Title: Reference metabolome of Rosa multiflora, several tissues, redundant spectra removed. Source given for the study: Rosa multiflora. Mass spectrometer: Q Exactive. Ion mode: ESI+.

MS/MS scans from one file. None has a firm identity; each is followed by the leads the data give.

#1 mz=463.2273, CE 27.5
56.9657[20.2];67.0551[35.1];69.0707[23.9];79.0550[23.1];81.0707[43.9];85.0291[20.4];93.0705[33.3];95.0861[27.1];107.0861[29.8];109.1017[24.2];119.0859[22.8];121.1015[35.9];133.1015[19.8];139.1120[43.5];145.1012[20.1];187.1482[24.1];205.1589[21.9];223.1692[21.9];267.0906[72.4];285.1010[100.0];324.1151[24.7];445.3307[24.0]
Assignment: Small ions: 145.1012 C11H13+, 139.1120 C9H15O+, 133.1015 C10H13+, 121.1015 C9H13+, 119.0859 C9H11+, 109.1017 C8H13+, 107.0861 C8H11+, 95.0861 C7H11+, 93.0705 C7H9+, 85.0291 C4H5O2+.

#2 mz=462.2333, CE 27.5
69.0343[10.0] C4H5O+;85.0290[10.3] C4H5O2+;91.0547[9.8] C7H7+;95.0497[12.5] C6H7O+;111.0449[8.0] C6H7O2+;119.0493[11.2] C8H7O+;119.0858[16.3] C9H11+;135.0808[17.8] C9H11O+;139.0386[10.0] C7H7O3+;147.0442[90.5] C9H7O2+;159.1169[9.3] C12H15+;163.0387[8.0] C9H7O3+;175.0755[10.6] C11H11O2+;203.1059[7.9];229.1228[8.5] C15H17O2+;247.1334[32.4] C15H19O3+;258.0508[8.6];265.1437[100.0] C15H21O4+;282.1248[8.1];286.0466[21.1];301.0386[9.8];301.0703[65.6]
Assignment: Tentative composition C21H36NO10+.

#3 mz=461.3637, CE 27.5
55.0551[28.2] C4H7+;67.0551[43.7] C5H7+;79.0550[45.2] C6H7+;81.0706[59.9] C6H9+;91.0549[47.0] C7H7+;93.0705[62.8] C7H9+;95.0862[61.9] C7H11+;105.0704[60.7] C8H9+;107.0860[68.7] C8H11+;109.1017[45.6] C8H13+;119.0860[59.6] C9H11+;121.1015[59.8] C9H13+;131.0857[42.8] C10H11+;133.1014[47.1] C10H13+;145.1013[44.6] C11H13+;147.1170[36.6] C11H15+;159.1169[32.7] C12H15+;187.1483[43.2] C14H19+;205.1594[52.5] C14H21O+;373.2743[32.3] C24H37O3+;443.3555[100.0];461.3575[30.0]
Assignment: Composition C29H49O4+; not identified further.

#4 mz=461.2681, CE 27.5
55.0551[19.6] C4H7+;67.0551[68.2] C5H7+;69.0707[25.8] C5H9+;79.0550[37.1] C6H7+;81.0706[76.4] C6H9+;91.0548[24.3] C7H7+;93.0705[49.7] C7H9+;95.0861[60.5] C7H11+;98.9847[90.1] H4O4P+;105.0705[29.5] C8H9+;107.0859[40.0] C8H11+;109.1017[40.3] C8H13+;119.0857[25.9] C9H11+;121.1016[27.5] C9H13+;127.0156[31.0] C2H8O4P+;131.0859[20.6] C10H11+;133.1014[23.8] C10H13+;135.1171[18.2] C10H15+;147.1170[17.9] C11H15+;183.0421[24.4] C5H12O5P+;261.2219[18.3] C18H29O+;335.2585[100.0] C21H35O3+
Assignment: Tentatively CCC=CCC=CCC=CCCCCCCCC(=O)OCC(O)COP(=O)(O)OCC or a related isomer (C23H41O7P, [M+H]+). Class: Glycerophospholipids.
Ranked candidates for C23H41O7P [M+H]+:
- 0.43 CCC=CCC=CCC=CCCCCCCCC(=O)OCC(O)COP(=O)(O)OCC
- 0.04 CCC=CCC=CCC=CCCCCCCCC(=O)OC(CO)COP(=O)(O)OCC (in silico)
- 0.53 not listed

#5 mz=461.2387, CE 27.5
69.0707[11.4] C5H9+;79.0551[8.1] C6H7+;81.0706[20.0] C6H9+;83.0862[7.9] C6H11+;85.0291[16.8] C4H5O2+;91.0550[19.6] C7H7+;93.0705[10.6] C7H9+;95.0863[25.5] C7H11+;99.0811[24.8] C6H11O+;107.0862[32.3] C8H11+;111.0809[12.7] C7H11O+;119.0496[19.4] C8H7O+;121.1015[48.9] C9H13+;127.0395[8.6] C6H7O3+;135.1166[8.2] C10H15+;137.0601[18.8] C8H9O2+;147.0443[100.0] C9H7O2+;153.0185[60.3] C7H5O4+;167.0705[17.3] C9H11O3+;177.1639[91.8] C13H21+;195.1750[22.4] C13H23O+;213.1851[65.9] C13H25O2+
Assignment: Tentative composition C22H37O10+.

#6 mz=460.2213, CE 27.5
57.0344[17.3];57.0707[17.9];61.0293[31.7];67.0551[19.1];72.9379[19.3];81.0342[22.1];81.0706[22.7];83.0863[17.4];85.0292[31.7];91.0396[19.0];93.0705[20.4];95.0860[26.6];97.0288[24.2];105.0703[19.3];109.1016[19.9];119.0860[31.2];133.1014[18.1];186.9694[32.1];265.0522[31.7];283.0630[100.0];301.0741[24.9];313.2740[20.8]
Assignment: Small ions: 133.1014 C10H13+, 119.0860 C9H11+, 109.1016 C8H13+, 105.0703 C8H9+, 97.0288 C5H5O2+, 95.0860 C7H11+, 93.0705 C7H9+, 91.0396 C3H7O3+.

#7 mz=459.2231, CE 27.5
55.0550[11.4] C4H7+;67.0551[19.6] C5H7+;69.0342[12.7] C4H5O+;69.0705[10.7] C5H9+;81.0705[19.8] C6H9+;85.0292[16.1] C4H5O2+;93.0704[14.8] C7H9+;95.0861[30.0] C7H11+;99.0813[12.1] C6H11O+;105.0704[12.7] C8H9+;107.0862[26.4] C8H11+;109.1016[92.7] C8H13+;119.0859[51.9] C9H11+;121.1013[15.5] C9H13+;123.0806[10.6] C8H11O+;123.1171[10.6] C9H15+;133.1014[22.8] C10H13+;135.1170[100.0] C10H15+;137.0960[13.2] C9H13O+;175.1486[37.9] C13H19+;193.1590[60.6] C13H21O+;211.1694[66.8] C13H23O2+
Assignment: Tentatively CC1=CC(=O)CC(C)(C)C1CCC(C)OC1OC(COC(=O)CC(=O)O)C(O)C(O)C1O or a related isomer (C22H34O10, [M+H]+). Class: Fatty Acyls.
Ranked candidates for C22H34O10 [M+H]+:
- 0.68 CC1=CC(=O)CC(C)(C)C1CCC(C)OC1OC(COC(=O)CC(=O)O)C(O)C(O)C1O
- 0.32 not listed

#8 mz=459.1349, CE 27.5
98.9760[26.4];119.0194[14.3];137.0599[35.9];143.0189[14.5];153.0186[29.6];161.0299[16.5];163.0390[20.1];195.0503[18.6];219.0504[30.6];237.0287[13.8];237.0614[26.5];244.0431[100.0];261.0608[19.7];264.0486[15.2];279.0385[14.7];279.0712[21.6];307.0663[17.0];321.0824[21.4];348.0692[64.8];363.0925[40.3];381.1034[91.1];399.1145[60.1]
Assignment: Neutral losses: C2H4O2 to 399.1145, C6H12O6 to 279.0712. Tentative formulas, best first: C16H27O15+, score 0.90. If C16H27O15+: main product ions: 399.1145 C14H23O13+, 381.1034 C14H21O12+, 363.0925 C14H19O11+, 321.0824 C12H17O10+, 307.0663 C11H15O10+, 279.0712 C10H15O9+, 261.0608 C10H13O8+, 237.0614 C8H13O8+, 219.0504 C8H11O7+, 195.0503 C6H11O7+, 163.0390 C9H7O3+, 153.0186 C7H5O4+, 143.0189 C2H7O7+, 137.0599 C8H9O2+.
